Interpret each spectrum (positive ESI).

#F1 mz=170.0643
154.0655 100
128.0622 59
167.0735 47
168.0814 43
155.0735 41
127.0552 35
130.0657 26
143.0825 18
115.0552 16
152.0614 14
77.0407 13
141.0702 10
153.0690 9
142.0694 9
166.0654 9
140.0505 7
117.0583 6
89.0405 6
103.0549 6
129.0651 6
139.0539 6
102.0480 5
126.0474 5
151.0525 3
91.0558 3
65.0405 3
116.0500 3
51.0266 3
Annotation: No annotation. Retention 512 s.

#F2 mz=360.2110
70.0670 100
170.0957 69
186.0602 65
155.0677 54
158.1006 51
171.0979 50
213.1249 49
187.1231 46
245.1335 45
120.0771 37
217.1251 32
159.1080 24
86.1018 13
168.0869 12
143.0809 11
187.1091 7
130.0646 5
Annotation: Tentative composition C16H30N3O6+. The call may need more than this one scan. Much of the strong signal is not assigned to this ion. Retention 510 s.

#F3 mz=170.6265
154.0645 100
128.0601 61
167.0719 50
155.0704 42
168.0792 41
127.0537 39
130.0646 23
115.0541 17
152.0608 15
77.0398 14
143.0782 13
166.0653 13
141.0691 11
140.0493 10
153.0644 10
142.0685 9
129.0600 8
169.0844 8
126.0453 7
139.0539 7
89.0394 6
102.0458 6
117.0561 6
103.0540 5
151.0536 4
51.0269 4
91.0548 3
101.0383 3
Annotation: Unassigned. Retention 511 s.

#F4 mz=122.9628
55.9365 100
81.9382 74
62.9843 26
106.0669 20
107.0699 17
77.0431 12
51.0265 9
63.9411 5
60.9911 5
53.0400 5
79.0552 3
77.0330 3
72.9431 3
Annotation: Likely inorganic or metal-containing ion. (p = 0.80). Retention 519 s.

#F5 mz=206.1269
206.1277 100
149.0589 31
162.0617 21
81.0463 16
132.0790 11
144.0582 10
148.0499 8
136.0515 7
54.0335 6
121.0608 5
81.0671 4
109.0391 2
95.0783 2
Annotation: Likely formula C11H15N3O ([M+H]+, ion C11H16N3O+). A better scan would help confirm this. (p = 0.71). Retention 516 s.
Fragment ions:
54.0335 = C3H4N+
109.0391 = C5H5N2O+ loss of C6H11N
136.0515 = C6H6N3O+ loss of C5H10
144.0582 = C10H8O+•
148.0499 = C7H6N3O+ loss of C4H10
149.0589 = C7H7N3O+•
206.1277 = C11H16N3O+ (precursor)

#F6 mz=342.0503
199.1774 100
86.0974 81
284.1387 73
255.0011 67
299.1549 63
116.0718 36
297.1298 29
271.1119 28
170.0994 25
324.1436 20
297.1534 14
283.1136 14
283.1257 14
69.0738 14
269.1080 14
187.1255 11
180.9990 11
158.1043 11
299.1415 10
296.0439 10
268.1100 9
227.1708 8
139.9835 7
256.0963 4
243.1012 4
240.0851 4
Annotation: Fragments with one fitting formula: 116.0718 C5H10NO2+, 86.0974 C5H12N+. Often a marker: 86.0974 (leucine or isoleucine immonium); isomers are possible. Retention 517 s.

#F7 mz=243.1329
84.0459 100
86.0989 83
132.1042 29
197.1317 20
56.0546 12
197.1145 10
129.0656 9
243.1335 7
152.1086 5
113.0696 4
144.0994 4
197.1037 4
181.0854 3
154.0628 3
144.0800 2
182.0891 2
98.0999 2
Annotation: Tentative composition C11H19N2O4+. A better scan would help confirm this. Much of the strong signal is not assigned to this ion. Retention 518 s.

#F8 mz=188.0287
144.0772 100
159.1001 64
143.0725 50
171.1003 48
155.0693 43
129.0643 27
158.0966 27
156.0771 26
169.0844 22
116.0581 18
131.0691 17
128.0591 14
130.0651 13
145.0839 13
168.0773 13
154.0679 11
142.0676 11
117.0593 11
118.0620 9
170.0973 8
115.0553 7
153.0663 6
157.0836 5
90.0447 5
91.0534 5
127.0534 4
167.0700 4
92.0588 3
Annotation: Fragments with one fitting formula: 115.0553 C9H7+. Retention 513 s.

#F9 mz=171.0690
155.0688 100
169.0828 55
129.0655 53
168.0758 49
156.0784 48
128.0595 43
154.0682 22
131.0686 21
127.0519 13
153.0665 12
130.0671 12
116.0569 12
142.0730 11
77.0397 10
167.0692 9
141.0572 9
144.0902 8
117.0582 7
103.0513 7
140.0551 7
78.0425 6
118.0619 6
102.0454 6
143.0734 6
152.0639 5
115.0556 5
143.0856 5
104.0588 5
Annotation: Fragments with one fitting formula: 115.0556 C9H7+, 77.0397 C6H5+. Retention 514 s.

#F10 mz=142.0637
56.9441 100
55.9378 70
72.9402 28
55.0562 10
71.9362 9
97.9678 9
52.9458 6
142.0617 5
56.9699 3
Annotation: Tentative composition C8H9NNa+. Another ion of the same compound would help confirm this. Much of the strong signal is not assigned to this ion. Retention 512 s.

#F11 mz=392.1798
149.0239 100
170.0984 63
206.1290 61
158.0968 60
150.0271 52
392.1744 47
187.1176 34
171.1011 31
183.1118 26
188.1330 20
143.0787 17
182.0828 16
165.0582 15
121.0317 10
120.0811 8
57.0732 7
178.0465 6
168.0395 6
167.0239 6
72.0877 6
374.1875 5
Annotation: Fragments with one fitting formula: 168.0395 C6H6N3O3+, 158.0968 C11H12N+, 120.0811 C8H10N+. Retention 512 s.

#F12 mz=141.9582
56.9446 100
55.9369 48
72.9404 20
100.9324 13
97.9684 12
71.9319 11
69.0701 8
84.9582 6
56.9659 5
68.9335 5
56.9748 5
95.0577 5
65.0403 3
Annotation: Likely inorganic or metal-containing ion. (p = 0.80). Retention 521 s.

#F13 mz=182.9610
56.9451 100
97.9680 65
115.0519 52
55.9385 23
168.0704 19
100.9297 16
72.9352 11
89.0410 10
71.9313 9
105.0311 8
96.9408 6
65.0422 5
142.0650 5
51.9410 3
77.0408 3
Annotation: Likely inorganic or metal-containing ion. (p = 0.80). Retention 513 s.

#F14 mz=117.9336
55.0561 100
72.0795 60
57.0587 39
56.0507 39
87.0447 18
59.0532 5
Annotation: No confident match or formula. Retention 514 s.

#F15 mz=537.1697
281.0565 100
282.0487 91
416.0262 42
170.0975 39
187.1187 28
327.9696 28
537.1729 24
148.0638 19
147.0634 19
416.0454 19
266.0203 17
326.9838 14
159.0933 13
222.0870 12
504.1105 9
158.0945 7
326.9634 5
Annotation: Likely siloxane background ion. (p = 0.95). Retention 510 s.

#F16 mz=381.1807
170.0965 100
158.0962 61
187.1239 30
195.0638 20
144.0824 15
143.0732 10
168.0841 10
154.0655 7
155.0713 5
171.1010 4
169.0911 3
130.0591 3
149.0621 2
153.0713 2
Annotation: Fragments with one fitting formula: 170.0965 C12H12N+, 158.0962 C11H12N+, 155.0713 C8H11O3+. Retention 512 s.

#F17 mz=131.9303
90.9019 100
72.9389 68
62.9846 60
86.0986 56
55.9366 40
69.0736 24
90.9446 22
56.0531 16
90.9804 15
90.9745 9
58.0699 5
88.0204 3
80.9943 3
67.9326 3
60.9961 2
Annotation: Likely inorganic or metal-containing ion. (p = 0.80). Retention 521 s.

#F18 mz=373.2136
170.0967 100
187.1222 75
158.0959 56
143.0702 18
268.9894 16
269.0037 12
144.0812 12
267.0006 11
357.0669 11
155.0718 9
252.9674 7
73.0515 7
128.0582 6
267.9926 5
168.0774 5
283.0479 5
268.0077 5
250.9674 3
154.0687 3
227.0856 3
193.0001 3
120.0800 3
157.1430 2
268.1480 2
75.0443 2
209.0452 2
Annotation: Fragments with one fitting formula: 170.0967 C12H12N+, 144.0812 C10H10N+. Retention 511 s.

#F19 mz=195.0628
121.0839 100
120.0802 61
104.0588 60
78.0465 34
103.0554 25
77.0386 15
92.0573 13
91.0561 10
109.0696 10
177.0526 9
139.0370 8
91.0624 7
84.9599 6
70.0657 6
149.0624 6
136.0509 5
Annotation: No confident match or formula. Retention 511 s.

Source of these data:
Source given for the study: vinegar
Instrument: Agilent 5977B,  TripleTOF5600
This injection: material: commercial vinegar
Study: Comprehensive Metabolomic Comparison of Five Cereal Vinegars Using Non-Targeted and Chemical Isotope Labeling LC-MS Analysis
Keywords: GC-MS, LC-MS
Accession: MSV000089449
